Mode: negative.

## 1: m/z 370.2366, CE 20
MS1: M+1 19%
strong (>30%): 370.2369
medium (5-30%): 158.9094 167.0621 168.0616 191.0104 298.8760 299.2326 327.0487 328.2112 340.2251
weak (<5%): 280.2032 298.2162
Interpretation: Tentative composition C23H32NO3-. A better scan would help confirm this. Retention 1.6 min.

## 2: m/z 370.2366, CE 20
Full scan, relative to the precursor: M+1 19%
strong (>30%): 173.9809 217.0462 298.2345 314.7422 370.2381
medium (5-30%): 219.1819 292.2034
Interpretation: Tentative composition C23H32NO3-. A better scan would help confirm this. Retention 1.6 min.

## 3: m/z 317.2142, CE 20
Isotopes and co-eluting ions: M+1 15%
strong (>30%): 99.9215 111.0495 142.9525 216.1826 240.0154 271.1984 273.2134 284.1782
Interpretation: Tentative composition C20H29O3-. A better scan would help confirm this. Some main peaks are unassigned, so the spectrum may be mixed. Retention 1.4 min.

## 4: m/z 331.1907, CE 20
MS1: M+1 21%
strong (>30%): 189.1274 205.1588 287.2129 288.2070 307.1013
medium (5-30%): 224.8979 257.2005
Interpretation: Tentative composition C20H27O4-. Retention 1.4 min.

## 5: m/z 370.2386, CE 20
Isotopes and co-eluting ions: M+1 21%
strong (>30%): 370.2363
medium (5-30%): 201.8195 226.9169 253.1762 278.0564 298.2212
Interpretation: Tentative composition C23H32NO3-. A better scan would help confirm this. Retention 1.6 min.

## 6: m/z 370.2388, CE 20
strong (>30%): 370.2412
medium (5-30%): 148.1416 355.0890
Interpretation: Tentative composition C23H32NO3-. A better scan would help confirm this. Retention 1.6 min.

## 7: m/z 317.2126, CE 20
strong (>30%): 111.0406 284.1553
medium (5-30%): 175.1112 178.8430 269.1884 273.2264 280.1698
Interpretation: Tentative composition C20H29O3-. A better scan would help confirm this. Some main peaks are unassigned, so the spectrum may be mixed. Retention 1.4 min.

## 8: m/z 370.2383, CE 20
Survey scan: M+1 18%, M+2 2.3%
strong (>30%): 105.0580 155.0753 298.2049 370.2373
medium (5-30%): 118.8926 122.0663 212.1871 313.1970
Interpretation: Tentative composition C23H32NO3-. A better scan would help confirm this. Retention 1.6 min.

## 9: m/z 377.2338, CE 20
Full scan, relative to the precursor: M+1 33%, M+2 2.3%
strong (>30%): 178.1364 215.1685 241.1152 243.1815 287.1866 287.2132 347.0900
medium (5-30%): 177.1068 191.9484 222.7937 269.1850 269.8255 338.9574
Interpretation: Tentative composition C22H33O5-. A better scan would help confirm this. Some main peaks are unassigned, so the spectrum may be mixed. Retention 1.4 min.

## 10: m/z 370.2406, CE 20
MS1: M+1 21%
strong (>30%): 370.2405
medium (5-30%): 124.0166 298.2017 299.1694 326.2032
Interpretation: Tentative composition C23H32NO3-. A better scan would help confirm this. Retention 1.6 min.

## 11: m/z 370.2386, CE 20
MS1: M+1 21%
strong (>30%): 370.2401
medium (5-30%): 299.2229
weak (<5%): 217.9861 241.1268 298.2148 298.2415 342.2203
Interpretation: Tentative composition C23H32NO3-. A better scan would help confirm this. Retention 1.6 min.

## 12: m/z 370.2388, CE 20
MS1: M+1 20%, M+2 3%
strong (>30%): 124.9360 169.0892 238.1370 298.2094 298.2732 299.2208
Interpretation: Tentative composition C23H32NO3-. A better scan would help confirm this. Retention 1.6 min.

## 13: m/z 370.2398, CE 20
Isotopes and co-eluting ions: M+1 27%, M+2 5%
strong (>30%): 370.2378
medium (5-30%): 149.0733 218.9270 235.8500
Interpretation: Tentative composition C23H32NO3-. A better scan would help confirm this. Retention 1.6 min.

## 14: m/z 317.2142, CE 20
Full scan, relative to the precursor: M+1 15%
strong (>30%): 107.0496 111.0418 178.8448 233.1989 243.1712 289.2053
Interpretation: Tentative composition C20H29O3-. A better scan would help confirm this. Some main peaks are unassigned, so the spectrum may be mixed. Retention 1.4 min.

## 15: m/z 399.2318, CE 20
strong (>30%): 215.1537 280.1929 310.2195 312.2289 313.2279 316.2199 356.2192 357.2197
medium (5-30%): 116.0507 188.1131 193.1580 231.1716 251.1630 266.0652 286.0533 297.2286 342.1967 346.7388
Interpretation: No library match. Formula: undetermined. Precursor loses C2H2O to 357.2197. By mass alone: 116.0507 C8H6N-. Retention 1.4 min.

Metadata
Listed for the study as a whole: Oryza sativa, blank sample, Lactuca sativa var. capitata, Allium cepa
Mass spectrometer: Waters Xevo G2 Q-Tof
Sample: tissue: spike inflorescence; organism: Zingiber mioga
Study: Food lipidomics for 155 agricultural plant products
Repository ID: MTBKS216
